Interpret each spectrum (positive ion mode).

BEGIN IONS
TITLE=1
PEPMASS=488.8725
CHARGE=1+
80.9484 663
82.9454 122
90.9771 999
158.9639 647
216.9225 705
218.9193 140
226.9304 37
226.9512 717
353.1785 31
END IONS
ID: Reads as inorganic or metal-containing ion. Estimated probability 0.80. tR 466 s.

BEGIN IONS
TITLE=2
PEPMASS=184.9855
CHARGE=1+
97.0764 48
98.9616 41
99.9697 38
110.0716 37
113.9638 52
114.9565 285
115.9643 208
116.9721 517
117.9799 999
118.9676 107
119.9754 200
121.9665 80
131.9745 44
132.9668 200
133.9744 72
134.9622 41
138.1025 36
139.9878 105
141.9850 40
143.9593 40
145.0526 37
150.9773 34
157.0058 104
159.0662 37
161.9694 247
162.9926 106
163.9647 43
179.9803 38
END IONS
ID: Reads as inorganic or metal-containing ion. Estimated probability 0.80. tR 434 s.

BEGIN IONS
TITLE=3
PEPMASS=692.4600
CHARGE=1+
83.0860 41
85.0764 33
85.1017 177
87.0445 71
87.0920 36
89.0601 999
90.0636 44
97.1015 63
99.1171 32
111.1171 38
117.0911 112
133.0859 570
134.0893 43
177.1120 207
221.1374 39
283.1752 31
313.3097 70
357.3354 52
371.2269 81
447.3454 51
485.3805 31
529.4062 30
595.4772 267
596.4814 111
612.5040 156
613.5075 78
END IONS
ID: Best ion formula, uncertain: C35H66NO12+. This spectrum alone may not be enough to confirm it. Estimated probability 0.63. tR 397 s.
Chance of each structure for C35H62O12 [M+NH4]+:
- CCCCCCCCc1ccc(OCCOCCOCCOCCOCCOCCOCCOCCOCCOCCC(=O)O)cc1, p=0.10
- CCCCCCCCc1ccc(OCCOCCOCCOCCOCCOCCOCCOCCOCCOCC(=O)OC)cc1, p=0.03
- not listed, p=0.87
Annotated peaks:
- 83.0860 C6H11+
- 85.1017 C6H13+
- 87.0445 C4H7O2+
- 89.0601 C4H9O2+
- 97.1015 C7H13+
- 117.0911 C6H13O2+
- 177.1120 C8H17O4+
- 313.3097 C20H41O2+
- 357.3354 C22H45O3+
- 371.2269 C16H35O9+

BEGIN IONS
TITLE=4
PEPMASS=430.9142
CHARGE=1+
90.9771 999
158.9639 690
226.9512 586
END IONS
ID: Likely salt cluster ion: C6H6O12Na7+. Estimated probability 0.84. tR 464 s.

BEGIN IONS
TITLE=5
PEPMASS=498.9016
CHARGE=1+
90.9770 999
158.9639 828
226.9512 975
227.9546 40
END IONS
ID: Likely salt cluster ion: C7H3O10F6Na6+. Estimated probability 0.96. tR 465 s.

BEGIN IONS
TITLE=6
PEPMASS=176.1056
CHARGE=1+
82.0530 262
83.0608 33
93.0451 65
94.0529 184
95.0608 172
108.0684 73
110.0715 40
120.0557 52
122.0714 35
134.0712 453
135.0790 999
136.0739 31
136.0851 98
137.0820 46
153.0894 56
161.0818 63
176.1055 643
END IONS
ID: By mass alone: 134.0712 C7H8N3+, 120.0557 C6H6N3+. No confident formula. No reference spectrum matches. tR 404 s.

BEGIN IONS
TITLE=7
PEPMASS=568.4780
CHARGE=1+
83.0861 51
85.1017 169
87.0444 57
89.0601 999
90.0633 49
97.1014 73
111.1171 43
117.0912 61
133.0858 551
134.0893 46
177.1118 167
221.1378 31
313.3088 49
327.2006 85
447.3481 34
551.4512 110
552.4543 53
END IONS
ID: [M+NH4]+ of C30H62O8; a weak lead is CCCCCCCCCCCCCCCCOCCOCCOCCOCCOCCOCCOCCO or something close to it. Class: Organooxygen compounds. Estimated probability 0.70. tR 397 s.
Chance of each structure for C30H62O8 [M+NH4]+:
- CCCCCCCCCCCCCCCCOCCOCCOCCOCCOCCOCCOCCO, p=0.70
- not listed, p=0.30
Annotated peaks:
- 83.0861 C6H11+
- 85.1017 C6H13+
- 87.0444 C4H7O2+
- 97.1014 C7H13+
- 111.1171 C8H15+
- 117.0912 C6H13O2+
- 327.2006 C14H31O8+
- 551.4512 C30H63O8+ (NH3 lost)

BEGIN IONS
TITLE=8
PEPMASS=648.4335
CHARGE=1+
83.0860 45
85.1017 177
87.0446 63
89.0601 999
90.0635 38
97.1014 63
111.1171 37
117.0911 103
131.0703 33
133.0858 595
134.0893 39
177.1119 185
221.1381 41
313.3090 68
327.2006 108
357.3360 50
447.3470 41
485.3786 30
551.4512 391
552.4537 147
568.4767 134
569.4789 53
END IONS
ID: [M+NH4]+ of C30H62O11S; a weak lead is CCCCCCCCCCCCCCCCOCCOCCOCCOCCOCCOCCOCCOS(=O)(=O)O or something close to it. Estimated probability 0.51. tR 396 s.
Chance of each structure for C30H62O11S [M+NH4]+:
- CCCCCCCCCCCCCCCCOCCOCCOCCOCCOCCOCCOCCOS(=O)(=O)O, p=0.51
- not listed, p=0.49
Annotated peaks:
- 83.0860 C6H11+
- 85.1017 C6H13+
- 87.0446 C4H7O2+
- 89.0601 C4H9O2+
- 97.1014 C7H13+
- 117.0911 C6H13O2+
- 177.1119 C8H17O4+
- 221.1381 C10H21O5+
- 357.3360 C22H45O3+
- 551.4512 C30H63O8+ (H3NO3S lost)

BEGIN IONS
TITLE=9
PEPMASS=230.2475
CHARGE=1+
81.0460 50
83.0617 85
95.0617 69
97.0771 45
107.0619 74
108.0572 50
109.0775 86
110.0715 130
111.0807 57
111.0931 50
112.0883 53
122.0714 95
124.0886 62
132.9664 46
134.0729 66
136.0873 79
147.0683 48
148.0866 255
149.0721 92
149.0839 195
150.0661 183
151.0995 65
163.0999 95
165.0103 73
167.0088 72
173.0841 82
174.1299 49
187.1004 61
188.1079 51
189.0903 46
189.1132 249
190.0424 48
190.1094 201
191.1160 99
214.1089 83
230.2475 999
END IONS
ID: Best ion formula, uncertain: C14H32NO+. A better scan would help confirm this. tR 452 s.

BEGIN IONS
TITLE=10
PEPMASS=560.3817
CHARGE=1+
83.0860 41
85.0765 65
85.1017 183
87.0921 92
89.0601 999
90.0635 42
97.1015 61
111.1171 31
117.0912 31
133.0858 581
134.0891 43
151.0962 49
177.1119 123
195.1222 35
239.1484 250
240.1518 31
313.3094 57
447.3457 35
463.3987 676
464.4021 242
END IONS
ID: [M+NH4]+ of C26H54O9S; a weak lead is CCCCCCCCCCCCCCCCOCCOCCOCCOCCOCCOS(=O)(=O)O or something close to it. Class: Organic sulfuric acids and derivatives. Estimated probability 0.55. tR 395 s.
Chance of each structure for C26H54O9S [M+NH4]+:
- CCCCCCCCCCCCCCCCOCCOCCOCCOCCOCCOS(=O)(=O)O, p=0.55
- CCCCCCCCC(CCCCCC)COCCOCCOCCOCCOCCOS(=O)(=O)O, p=0.05
- not listed, p=0.40
Annotated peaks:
- 83.0860 C6H11+
- 85.1017 C6H13+
- 89.0601 C4H9O2+
- 97.1015 C7H13+
- 151.0962 C6H15O4+
- 177.1119 C8H17O4+
- 239.1484 C10H23O6+
- 313.3094 C20H41O2+
- 463.3987 C26H55O6+ (H3NO3S lost)

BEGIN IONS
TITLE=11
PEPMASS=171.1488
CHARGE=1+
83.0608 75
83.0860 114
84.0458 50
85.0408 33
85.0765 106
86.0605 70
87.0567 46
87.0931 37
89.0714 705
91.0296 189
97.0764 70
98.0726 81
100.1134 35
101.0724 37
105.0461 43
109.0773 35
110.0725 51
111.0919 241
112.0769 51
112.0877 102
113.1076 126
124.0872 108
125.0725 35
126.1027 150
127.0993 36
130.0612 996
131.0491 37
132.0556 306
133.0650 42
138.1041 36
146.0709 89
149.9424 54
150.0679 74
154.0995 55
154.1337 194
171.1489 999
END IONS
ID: Best ion formula, uncertain: C9H19N2O+. A better scan would help confirm this. tR 440 s.

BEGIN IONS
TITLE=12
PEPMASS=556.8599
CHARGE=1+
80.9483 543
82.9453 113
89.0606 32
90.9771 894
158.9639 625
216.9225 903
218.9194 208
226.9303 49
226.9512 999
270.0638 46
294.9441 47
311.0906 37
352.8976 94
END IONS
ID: Reads as inorganic or metal-containing ion. Estimated probability 0.80. tR 466 s.

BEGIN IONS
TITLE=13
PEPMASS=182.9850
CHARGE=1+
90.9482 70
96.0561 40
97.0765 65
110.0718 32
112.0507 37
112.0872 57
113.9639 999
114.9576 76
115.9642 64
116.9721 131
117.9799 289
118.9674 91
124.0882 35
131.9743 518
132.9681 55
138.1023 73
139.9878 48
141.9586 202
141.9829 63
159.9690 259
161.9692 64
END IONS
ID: Reads as inorganic or metal-containing ion. Estimated probability 0.80. tR 402 s.

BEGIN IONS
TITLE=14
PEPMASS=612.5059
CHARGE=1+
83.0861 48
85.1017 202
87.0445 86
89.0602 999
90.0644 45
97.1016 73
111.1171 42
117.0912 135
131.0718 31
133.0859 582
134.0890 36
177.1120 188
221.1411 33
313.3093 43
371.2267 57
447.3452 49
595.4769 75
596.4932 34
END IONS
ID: [M+NH4]+ of C32H66O9; a weak lead is CCCCCCCCCCCCCCCCOCCOCCOCCOCCOCCOCCOCCOCCO or something close to it. Class: Organooxygen compounds. Estimated probability 0.54. tR 399 s.
Chance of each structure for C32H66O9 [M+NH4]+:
- CCCCCCCCCCCCCCCCOCCOCCOCCOCCOCCOCCOCCOCCO, p=0.54
- not listed, p=0.46
Annotated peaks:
- 83.0861 C6H11+
- 85.1017 C6H13+
- 87.0445 C4H7O2+
- 97.1016 C7H13+
- 111.1171 C8H15+
- 117.0912 C6H13O2+
- 313.3093 C20H41O2+
- 371.2267 C16H35O9+
- 595.4769 C32H67O9+ (NH3 lost)

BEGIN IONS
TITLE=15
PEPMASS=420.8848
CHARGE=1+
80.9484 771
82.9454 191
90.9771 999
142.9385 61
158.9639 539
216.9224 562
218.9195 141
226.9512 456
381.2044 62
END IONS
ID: Reads as inorganic or metal-containing ion. Estimated probability 0.80. tR 466 s.

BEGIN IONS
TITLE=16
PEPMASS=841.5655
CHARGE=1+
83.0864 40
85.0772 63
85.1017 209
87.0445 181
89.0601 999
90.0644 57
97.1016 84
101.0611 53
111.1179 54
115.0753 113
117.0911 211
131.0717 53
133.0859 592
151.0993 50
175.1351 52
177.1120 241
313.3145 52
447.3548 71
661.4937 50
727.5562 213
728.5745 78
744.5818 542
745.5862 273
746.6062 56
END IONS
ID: Best ion formula, uncertain: C38H85N2O15S+. Another ion of the same compound would help confirm this. Estimated probability 0.68. tR 398 s.
Annotated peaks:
- 83.0864 C6H11+
- 85.1017 C6H13+
- 87.0445 C4H7O2+
- 89.0601 C4H9O2+
- 97.1016 C7H13+
- 111.1179 C8H15+
- 115.0753 C6H11O2+
- 117.0911 C6H13O2+
- 177.1120 C8H17O4+

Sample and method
Listed for the study as a whole: Homo sapiens, environmental samples
Acquired on: Orbitrap (Q-Exactive)
Preparation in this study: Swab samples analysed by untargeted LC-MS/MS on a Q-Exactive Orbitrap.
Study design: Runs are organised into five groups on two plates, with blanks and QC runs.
Material: swab
MassIVE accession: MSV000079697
